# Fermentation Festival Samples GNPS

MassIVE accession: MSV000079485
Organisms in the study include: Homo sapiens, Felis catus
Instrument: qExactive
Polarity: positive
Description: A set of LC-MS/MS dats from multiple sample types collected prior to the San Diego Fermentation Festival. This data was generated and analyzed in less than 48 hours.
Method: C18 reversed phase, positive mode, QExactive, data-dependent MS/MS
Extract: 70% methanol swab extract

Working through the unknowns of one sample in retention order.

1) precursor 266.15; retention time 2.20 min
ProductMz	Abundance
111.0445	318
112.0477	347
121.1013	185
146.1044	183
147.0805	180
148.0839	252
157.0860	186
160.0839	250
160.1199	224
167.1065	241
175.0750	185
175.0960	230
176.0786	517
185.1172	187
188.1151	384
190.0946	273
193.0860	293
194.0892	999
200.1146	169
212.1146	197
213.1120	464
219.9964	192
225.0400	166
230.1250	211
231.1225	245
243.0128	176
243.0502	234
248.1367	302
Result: By mass alone: 157.0860 C8H13O3+, 111.0445 C6H7O2+. Formula: undetermined. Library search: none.

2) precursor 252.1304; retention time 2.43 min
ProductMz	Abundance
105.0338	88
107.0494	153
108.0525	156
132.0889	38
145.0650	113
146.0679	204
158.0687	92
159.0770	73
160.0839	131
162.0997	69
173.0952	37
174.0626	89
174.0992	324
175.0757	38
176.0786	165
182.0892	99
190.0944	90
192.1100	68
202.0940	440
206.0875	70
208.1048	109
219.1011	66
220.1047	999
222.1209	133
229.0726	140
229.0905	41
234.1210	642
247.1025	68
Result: Formula: undetermined. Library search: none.

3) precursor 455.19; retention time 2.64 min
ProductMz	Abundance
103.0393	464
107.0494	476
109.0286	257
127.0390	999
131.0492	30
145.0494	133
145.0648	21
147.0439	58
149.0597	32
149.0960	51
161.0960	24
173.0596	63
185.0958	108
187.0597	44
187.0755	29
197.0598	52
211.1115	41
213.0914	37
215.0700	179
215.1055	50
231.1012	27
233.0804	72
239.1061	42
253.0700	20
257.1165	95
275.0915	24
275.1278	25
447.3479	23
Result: By mass alone: 109.0286 C6H5O2+, 107.0494 C7H7O+, 103.0393 C4H7O3+. Formula: undetermined. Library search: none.

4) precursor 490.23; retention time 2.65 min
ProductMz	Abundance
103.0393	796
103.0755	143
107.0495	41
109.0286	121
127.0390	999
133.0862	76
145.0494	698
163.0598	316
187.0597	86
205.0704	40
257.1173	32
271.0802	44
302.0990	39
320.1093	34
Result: By mass alone: 133.0862 C6H13O3+, 109.0286 C6H5O2+, 103.0755 C5H11O2+, 103.0393 C4H7O3+. Formula: undetermined. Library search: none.

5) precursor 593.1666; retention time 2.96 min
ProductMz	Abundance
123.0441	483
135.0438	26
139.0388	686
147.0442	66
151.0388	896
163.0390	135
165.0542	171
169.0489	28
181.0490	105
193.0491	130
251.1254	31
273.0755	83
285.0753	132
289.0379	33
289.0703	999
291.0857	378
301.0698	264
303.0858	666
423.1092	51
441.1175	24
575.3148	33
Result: Formula: undetermined. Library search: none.

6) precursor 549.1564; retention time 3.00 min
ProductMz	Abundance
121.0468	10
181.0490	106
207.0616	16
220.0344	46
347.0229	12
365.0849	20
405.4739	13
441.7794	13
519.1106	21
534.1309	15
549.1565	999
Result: Formula: undetermined. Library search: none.

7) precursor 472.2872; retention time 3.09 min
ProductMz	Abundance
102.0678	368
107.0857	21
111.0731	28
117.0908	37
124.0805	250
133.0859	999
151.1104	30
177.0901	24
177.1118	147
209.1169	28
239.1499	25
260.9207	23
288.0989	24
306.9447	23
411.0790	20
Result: Formula: undetermined. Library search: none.

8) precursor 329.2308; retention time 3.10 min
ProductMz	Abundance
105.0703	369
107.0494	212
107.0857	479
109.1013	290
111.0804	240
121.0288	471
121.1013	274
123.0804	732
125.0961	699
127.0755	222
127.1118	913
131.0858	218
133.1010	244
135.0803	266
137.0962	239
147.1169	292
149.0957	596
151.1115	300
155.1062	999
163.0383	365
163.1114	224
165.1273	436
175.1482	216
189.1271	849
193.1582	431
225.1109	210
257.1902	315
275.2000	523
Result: By mass alone: 147.1169 C11H15+, 133.1010 C10H13+, 109.1013 C8H13+, 107.0857 C8H11+, 105.0703 C8H9+. Formula: undetermined. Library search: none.

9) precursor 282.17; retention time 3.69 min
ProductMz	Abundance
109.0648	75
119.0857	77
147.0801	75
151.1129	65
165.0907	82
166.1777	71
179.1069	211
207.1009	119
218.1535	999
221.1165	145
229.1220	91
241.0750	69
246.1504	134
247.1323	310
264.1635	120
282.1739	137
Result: By mass alone: 119.0857 C9H11+. Formula: undetermined. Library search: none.

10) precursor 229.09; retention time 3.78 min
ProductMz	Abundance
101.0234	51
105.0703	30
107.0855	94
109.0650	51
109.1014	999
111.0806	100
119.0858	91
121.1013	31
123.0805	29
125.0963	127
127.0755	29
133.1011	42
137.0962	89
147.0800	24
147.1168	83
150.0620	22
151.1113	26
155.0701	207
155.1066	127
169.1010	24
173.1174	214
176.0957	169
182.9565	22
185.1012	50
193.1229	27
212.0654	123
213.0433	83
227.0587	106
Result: By mass alone: 125.0963 C8H13O+, 119.0858 C9H11+, 111.0806 C7H11O+, 109.1014 C8H13+, 107.0855 C8H11+. Formula: undetermined. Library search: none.

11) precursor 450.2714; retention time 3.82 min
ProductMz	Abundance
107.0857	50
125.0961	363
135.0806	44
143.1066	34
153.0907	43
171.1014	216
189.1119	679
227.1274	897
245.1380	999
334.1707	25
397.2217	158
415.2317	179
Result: By mass alone: 107.0857 C8H11+. Formula: undetermined. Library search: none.

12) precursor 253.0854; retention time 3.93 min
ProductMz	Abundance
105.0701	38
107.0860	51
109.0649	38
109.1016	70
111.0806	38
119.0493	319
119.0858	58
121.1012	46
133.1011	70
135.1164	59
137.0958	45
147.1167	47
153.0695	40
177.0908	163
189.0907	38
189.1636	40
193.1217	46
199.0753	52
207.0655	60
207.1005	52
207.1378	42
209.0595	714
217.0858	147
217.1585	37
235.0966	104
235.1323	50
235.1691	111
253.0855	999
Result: By mass alone: 119.0858 C9H11+, 111.0806 C7H11O+, 109.1016 C8H13+, 107.0860 C8H11+, 105.0701 C8H9+. Formula: undetermined. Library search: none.

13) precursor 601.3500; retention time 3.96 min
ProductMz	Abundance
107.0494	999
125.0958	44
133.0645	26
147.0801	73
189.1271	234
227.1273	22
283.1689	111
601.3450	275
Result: By mass alone: 107.0494 C7H7O+. Formula: undetermined. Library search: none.

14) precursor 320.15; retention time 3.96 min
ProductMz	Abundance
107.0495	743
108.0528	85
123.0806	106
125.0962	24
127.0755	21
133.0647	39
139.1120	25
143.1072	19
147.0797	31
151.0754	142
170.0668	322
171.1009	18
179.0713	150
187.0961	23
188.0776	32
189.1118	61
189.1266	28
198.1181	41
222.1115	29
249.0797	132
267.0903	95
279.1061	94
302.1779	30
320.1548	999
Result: By mass alone: 123.0806 C8H11O+, 107.0495 C7H7O+. Formula: undetermined. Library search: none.

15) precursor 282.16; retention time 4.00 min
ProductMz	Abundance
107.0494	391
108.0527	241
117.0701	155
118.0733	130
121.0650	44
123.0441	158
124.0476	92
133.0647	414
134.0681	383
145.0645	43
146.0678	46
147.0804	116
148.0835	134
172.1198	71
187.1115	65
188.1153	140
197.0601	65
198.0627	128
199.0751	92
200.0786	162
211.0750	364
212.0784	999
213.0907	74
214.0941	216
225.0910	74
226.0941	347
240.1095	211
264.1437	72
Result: By mass alone: 117.0701 C9H9+, 107.0494 C7H7O+. Formula: undetermined. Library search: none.

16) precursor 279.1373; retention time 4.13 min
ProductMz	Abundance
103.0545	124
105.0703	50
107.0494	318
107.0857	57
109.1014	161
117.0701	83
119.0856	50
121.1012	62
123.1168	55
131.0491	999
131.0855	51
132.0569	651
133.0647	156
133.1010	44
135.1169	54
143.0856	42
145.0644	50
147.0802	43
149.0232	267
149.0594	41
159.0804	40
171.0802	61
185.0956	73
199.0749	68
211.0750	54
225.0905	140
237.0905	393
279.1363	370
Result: By mass alone: 117.0701 C9H9+, 109.1014 C8H13+, 107.0857 C8H11+, 107.0494 C7H7O+, 103.0545 C8H7+. Formula: undetermined. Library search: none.

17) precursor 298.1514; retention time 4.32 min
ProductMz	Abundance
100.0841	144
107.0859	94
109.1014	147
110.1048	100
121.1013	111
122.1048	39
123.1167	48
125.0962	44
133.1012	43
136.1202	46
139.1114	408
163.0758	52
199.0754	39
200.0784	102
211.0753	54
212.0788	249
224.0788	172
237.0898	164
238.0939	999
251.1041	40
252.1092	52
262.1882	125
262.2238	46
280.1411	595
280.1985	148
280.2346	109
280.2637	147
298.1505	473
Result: By mass alone: 109.1014 C8H13+, 107.0859 C8H11+. Formula: undetermined. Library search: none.

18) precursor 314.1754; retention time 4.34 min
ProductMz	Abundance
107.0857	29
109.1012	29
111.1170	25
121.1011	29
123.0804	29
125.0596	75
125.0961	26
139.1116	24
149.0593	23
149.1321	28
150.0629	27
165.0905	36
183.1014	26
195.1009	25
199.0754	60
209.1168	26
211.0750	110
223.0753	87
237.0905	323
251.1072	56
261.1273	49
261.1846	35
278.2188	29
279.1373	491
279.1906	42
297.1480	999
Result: Formula: undetermined. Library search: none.

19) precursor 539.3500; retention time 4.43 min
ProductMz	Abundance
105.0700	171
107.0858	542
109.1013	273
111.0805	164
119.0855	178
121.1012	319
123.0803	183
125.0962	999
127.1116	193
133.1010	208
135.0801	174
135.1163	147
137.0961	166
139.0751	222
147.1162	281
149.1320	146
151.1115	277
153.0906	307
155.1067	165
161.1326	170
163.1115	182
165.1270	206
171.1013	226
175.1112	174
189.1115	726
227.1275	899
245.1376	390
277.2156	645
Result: By mass alone: 147.1162 C11H15+, 133.1010 C10H13+, 125.0962 C8H13O+, 109.1013 C8H13+, 107.0858 C8H11+. Formula: undetermined. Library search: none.
